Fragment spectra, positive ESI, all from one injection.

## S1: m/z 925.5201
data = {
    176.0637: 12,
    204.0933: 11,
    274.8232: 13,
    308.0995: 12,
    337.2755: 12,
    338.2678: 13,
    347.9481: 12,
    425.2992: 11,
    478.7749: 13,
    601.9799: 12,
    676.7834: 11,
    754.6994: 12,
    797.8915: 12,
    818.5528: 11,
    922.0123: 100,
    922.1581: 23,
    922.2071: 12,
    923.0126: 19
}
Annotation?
Tentative composition C42H84N2NaO14P2+. Another ion of the same compound would help confirm this. Some main peaks are unassigned, so the spectrum may be mixed. It comes off at 371 s.

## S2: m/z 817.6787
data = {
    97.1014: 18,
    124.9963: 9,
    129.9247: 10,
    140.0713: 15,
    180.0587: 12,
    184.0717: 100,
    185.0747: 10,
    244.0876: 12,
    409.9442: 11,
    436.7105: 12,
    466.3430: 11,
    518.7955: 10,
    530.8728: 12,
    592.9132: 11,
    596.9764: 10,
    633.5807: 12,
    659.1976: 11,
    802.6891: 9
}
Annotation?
Probably PC O-38:2, C46H90NO7P, as [M+NH4]+. Confidence 0.74. It comes off at 391 s.
Peak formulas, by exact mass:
- 97.1014: C7H13+
- 124.9963: C4HN2O3+
- 140.0713: C7H10NO2+

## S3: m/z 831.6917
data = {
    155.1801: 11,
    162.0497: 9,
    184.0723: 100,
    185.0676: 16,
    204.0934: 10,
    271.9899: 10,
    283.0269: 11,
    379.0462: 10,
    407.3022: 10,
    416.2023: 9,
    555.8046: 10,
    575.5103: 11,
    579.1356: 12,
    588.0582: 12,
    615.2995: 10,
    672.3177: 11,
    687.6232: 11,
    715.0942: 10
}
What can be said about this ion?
Tentative composition C47H96N2O7P+. This scan alone may not settle the call. Confidence 0.74. It comes off at 396 s.
Peak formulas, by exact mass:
- 155.1801: C11H23+
- 185.0676: C4H14N2O4P+

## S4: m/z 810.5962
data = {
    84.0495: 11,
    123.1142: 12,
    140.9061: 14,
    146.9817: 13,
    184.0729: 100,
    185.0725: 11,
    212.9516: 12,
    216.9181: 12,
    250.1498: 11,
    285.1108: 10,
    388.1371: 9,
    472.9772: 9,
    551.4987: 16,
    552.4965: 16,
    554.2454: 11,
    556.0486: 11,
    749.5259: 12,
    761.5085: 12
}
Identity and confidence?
Probably PC 38:4, C46H84NO8P, as [M+H]+. Confidence 0.74. It comes off at 399 s.
Peak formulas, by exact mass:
- 551.4987: C35H67O4+
- 552.4965: C34H66NO4+

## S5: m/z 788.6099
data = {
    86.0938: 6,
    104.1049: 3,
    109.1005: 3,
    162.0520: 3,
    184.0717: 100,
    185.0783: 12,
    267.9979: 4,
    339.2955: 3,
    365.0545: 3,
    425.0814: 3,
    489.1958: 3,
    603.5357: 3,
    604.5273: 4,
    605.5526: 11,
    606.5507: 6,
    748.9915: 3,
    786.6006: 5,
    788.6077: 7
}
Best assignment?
Tentatively the lipid PC 36:1 (C44H86NO8P, [M+H]+). This scan alone may not settle the call. Confidence 0.52. It comes off at 415 s.
Peak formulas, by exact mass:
- 605.5526: C39H73O4+

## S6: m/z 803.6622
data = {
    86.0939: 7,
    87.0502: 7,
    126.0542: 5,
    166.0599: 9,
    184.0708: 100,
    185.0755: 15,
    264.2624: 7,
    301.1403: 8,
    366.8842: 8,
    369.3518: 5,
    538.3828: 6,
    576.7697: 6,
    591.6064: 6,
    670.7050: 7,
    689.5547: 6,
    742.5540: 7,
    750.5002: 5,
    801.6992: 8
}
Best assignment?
Tentative composition C45H92N2O7P+. Confidence 0.74. It comes off at 433 s.
Peak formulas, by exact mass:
- 126.0542: C6H8NO2+
- 369.3518: C27H45+
- 538.3828: C27H57NO7P+
- 591.6064: C40H79O2+
- 689.5547: C38H78N2O6P+

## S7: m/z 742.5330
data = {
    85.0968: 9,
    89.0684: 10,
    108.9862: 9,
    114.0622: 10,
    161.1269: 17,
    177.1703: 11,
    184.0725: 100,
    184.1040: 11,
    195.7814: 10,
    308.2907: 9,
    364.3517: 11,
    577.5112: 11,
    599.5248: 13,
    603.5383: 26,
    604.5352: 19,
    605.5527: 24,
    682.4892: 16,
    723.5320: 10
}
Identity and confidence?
Tentative composition C41H77NO8P+. This scan alone may not settle the call. Confidence 0.90. It comes off at 469 s.
Peak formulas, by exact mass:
- 605.5527: C39H73O4+

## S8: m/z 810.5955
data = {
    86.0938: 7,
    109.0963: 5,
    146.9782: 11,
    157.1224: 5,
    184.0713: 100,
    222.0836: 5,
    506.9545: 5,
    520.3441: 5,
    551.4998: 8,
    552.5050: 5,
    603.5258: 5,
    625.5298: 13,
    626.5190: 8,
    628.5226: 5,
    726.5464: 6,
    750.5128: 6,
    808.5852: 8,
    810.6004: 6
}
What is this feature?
Probably PC 38:4, C46H84NO8P, as [M+H]+. Confidence 0.77. It comes off at 472 s.
Peak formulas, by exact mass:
- 157.1224: C9H17O2+
- 551.4998: C35H67O4+
- 726.5464: C41H77NO7P+ loss of C5H8O
- 810.6004: C46H85NO8P+ precursor

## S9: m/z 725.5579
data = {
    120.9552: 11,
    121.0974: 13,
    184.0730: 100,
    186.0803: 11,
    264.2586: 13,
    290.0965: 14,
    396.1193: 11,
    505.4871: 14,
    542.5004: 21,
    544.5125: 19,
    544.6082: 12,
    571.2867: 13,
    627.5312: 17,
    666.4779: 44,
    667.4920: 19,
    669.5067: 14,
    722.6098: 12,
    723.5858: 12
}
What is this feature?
Tentative composition C41H78N2O6P+. Confidence 0.74. It comes off at 482 s.
Peak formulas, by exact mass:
- 121.0974: C4H13N2O2+
- 666.4779: C38H69NO6P+ loss of C3H9N

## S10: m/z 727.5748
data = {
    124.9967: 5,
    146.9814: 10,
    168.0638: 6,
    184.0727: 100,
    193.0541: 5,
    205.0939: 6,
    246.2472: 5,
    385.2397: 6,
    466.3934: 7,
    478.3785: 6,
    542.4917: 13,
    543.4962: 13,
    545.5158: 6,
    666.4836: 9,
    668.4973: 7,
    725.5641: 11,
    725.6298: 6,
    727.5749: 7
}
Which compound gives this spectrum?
Probably SM 36:3;O2, C41H79N2O6P, as [M+H]+. Confidence 0.74. It comes off at 484 s.
Peak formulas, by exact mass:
- 124.9967: C4HN2O3+
- 168.0638: C8H10NO3+
- 542.4917: C36H64NO2+
- 668.4973: C38H71NO6P+ loss of C3H9N
- 727.5749: C41H80N2O6P+ precursor

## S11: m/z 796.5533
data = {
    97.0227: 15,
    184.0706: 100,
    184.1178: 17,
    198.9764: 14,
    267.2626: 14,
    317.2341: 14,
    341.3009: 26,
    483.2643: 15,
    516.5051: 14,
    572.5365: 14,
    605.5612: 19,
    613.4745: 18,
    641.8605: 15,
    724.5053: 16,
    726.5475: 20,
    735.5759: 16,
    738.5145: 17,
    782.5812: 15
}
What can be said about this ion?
Tentative composition C44H79NO9P+. This scan alone may not settle the call. It comes off at 490 s.

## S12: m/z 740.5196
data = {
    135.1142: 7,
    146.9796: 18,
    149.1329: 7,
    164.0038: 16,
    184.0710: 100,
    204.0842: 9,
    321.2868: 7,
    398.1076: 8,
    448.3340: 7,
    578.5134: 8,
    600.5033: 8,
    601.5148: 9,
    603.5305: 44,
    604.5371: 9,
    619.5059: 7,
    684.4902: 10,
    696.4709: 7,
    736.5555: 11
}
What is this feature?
Tentative composition C41H75NO8P+. Confidence 0.74. It comes off at 495 s.
Peak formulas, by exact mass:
- 149.1329: C11H17+
- 204.0842: C8H14NO5+
- 578.5134: C36H68NO4+
- 601.5148: C39H69O4+
- 603.5305: C39H71O4+
- 619.5059: C35H72O6P+
- 684.4902: C38H71NO7P+ loss of C3H4O

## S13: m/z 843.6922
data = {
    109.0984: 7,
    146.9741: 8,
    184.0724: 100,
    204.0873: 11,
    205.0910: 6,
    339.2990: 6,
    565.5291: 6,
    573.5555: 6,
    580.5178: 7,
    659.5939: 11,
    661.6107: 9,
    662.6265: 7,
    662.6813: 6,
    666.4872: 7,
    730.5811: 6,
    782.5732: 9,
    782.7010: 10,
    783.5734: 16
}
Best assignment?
Tentative composition C48H96N2O7P+. This scan alone may not settle the call. Confidence 0.73. It comes off at 498 s.
Peak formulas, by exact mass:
- 339.2990: C20H39N2O2+
- 565.5291: C35H69N2O3+
- 662.6265: C46H80NO+
- 662.6813: C44H88NO2+
- 730.5811: C45H81NO4P+

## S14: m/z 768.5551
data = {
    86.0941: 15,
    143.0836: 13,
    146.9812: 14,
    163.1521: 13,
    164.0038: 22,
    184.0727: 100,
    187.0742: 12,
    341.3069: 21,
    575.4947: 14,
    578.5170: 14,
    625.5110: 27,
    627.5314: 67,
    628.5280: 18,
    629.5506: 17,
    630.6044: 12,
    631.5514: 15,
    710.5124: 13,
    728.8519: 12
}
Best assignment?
Tentative composition C43H79NO8P+. Confidence 0.81. It comes off at 504 s.
Peak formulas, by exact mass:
- 187.0742: C12H11O2+
- 627.5314: C41H71O4+
- 628.5280: C40H70NO4+
- 629.5506: C41H73O4+
- 710.5124: C40H73NO7P+ loss of C3H6O

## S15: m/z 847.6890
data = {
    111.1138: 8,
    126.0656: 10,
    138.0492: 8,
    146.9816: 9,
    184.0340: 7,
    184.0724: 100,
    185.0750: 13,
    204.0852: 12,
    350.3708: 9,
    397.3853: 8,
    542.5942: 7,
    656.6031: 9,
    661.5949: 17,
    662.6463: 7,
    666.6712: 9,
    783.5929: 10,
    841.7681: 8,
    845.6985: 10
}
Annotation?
Probably PC 39:1, C47H92NO8P, as [M+NH4]+. Confidence 0.74. It comes off at 515 s.
Peak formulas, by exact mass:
- 204.0852: C8H14NO5+

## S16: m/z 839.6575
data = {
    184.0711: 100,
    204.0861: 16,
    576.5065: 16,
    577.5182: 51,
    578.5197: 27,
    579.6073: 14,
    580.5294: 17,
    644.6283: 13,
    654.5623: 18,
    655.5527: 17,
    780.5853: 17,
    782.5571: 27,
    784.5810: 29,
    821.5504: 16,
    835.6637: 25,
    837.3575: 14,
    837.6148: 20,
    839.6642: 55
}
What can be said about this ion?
Tentatively the lipid PC O-40:5 (C48H88NO7P, [M+NH4]+). This scan alone may not settle the call. Confidence 0.69. It comes off at 523 s.
Peak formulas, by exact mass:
- 576.5065: C33H71NO4P+
- 579.6073: C39H79O2+
- 580.5294: C36H70NO4+
- 780.5853: C45H83NO7P+ loss of C3H9N
- 839.6642: C48H92N2O7P+ precursor

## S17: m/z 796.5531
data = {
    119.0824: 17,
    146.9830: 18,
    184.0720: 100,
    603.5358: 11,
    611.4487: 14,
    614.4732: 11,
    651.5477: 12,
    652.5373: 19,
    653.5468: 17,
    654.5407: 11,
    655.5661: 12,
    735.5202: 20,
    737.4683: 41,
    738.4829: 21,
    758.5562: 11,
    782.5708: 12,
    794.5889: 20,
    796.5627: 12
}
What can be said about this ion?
Tentative composition C44H79NO9P+. This scan alone may not settle the call. Confidence 0.69. It comes off at 532 s.
Peak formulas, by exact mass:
- 603.5358: C39H71O4+
- 651.5477: C40H76O4P+
- 653.5468: C43H73O4+
- 655.5661: C43H75O4+
- 737.4683: C41H70O9P+ loss of C3H9N

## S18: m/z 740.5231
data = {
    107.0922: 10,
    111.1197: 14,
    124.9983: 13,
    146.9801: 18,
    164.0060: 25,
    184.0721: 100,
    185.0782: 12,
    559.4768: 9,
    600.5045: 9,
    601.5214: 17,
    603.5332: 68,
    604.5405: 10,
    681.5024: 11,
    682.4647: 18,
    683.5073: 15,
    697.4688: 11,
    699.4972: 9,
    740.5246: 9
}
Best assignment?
Tentative composition C41H75NO8P+. Confidence 0.81. It comes off at 566 s.
Peak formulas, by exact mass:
- 124.9983: C2H6O4P+
- 600.5045: C35H71NO4P+
- 601.5214: C39H69O4+
- 603.5332: C39H71O4+
- 699.4972: C39H72O8P+ loss of C2H3N
- 740.5246: C41H75NO8P+ precursor

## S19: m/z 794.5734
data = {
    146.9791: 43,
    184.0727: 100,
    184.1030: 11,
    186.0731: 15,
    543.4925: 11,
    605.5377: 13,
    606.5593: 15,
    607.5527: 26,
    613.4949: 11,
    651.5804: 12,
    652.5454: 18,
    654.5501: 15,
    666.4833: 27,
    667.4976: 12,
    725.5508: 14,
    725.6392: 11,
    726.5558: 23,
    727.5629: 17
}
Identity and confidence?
Tentative composition C45H81NO8P+. This scan alone may not settle the call. Confidence 0.83. It comes off at 573 s.
Peak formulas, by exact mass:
- 666.4833: C38H69NO6P+
- 725.5508: C42H78O7P+ loss of C3H3NO
- 727.5629: C42H80O7P+ loss of C3HNO

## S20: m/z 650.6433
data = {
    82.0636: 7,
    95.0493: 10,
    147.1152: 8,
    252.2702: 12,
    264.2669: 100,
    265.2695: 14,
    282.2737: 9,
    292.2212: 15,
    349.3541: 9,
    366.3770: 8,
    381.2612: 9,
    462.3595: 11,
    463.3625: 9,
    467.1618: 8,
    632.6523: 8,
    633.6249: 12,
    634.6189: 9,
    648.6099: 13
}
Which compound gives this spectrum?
Probably Cer 42:1;O2, C42H83NO3, as [M+H]+. Confidence 0.74. It comes off at 579 s.
Peak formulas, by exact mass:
- 82.0636: C5H8N+
- 95.0493: C6H7O+
- 147.1152: C11H15+
- 264.2669: C18H34N+

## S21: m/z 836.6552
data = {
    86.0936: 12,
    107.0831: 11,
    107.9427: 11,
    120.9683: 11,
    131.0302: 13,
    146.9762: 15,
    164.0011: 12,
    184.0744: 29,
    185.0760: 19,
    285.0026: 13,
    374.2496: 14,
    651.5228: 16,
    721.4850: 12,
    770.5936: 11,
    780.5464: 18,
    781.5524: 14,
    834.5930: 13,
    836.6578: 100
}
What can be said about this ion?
Tentative composition C49H91NO7P+. It comes off at 616 s.

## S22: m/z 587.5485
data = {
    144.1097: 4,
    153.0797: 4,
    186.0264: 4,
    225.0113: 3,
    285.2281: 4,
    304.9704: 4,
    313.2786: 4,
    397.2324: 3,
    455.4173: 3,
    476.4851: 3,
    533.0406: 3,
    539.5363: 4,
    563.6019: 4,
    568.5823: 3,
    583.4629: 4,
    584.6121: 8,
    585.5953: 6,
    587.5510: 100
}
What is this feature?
The ion is C36H72N2NaO2+. Another ion of the same compound would help confirm this. It comes off at 616 s.

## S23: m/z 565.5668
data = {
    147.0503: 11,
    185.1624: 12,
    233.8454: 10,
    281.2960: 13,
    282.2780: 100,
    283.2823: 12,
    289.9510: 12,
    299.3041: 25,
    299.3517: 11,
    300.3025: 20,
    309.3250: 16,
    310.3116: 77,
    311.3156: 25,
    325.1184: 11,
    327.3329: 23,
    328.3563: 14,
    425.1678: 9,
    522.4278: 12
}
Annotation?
Likely N-[2-(hexadecanoylamino)ethyl]octadecanamide, CCCCCCCCCCCCCCCCCC(=O)NCCNC(=O)CCCCCCCCCCCCCCC or a close isomer (C36H72N2O2, [M+H]+). Confidence 0.73. It comes off at 617 s.
Ranked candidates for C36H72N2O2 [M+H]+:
- 73% N-[2-(hexadecanoylamino)ethyl]octadecanamide, CCCCCCCCCCCCCCCCCC(=O)NCCNC(=O)CCCCCCCCCCCCCCC
- 27% none of these
Peak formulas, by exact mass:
- 281.2960: C18H37N2+
- 282.2780: C18H36NO+
- 299.3041: C18H39N2O+
- 309.3250: C20H41N2+
- 310.3116: C20H40NO+
- 328.3563: C21H46NO+

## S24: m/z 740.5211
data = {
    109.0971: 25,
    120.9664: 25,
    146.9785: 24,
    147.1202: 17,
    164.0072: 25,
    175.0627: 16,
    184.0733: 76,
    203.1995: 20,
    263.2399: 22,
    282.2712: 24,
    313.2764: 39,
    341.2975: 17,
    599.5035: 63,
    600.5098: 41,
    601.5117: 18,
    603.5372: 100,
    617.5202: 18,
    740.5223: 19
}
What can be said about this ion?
Tentative composition C41H75NO8P+. Confidence 0.81. It comes off at 617 s.
Peak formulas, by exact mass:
- 203.1995: C12H27O2+
- 599.5035: C39H67O4+
- 600.5098: C35H71NO4P+
- 603.5372: C39H71O4+
- 740.5223: C41H75NO8P+ precursor

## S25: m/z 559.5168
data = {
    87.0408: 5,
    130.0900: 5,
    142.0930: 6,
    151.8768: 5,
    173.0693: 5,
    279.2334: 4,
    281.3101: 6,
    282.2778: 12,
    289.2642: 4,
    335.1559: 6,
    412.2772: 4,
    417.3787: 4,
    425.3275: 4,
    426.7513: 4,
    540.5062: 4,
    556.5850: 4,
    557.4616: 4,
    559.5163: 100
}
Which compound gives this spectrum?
The ion is C34H68N2NaO2+. Another ion of the same compound would help confirm this. It comes off at 622 s.

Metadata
Acquired on: maXis
Run type: blank
Project: 3D WinCF Tubes
